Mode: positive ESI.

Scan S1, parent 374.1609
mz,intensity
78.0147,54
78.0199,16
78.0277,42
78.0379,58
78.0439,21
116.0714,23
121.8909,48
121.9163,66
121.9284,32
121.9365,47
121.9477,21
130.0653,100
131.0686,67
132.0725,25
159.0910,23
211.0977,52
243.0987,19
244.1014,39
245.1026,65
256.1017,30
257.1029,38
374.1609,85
No confident formula. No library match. Retention 3.4 min.

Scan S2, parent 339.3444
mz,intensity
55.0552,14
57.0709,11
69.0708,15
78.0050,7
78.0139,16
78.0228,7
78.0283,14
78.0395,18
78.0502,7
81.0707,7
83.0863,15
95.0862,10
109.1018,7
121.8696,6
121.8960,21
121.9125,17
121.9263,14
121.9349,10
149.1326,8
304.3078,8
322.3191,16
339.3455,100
Composition C22H44NO+; not identified further. What was isolated is the M+1 isotope of that ion. Retention 3.6 min.

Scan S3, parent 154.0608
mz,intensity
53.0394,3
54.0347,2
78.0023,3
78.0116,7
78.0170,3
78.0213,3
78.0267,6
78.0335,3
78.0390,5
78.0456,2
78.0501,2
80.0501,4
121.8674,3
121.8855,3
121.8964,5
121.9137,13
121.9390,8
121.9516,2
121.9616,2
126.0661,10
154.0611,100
Tentative composition C6H8N3O2+. Retention 6.1 min.

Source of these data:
Organism or sample type: Mus musculus
Instrument: Thermo Q Exactive HF hybrid Orbitrap
This injection: treatment: DRP-104 (sirpiglenastat, DON pro-drug); material: cultured cells; chromatography: HILIC; SeQuant ZIC- pHILIC (150 x 2.1mm, 5um)
Title: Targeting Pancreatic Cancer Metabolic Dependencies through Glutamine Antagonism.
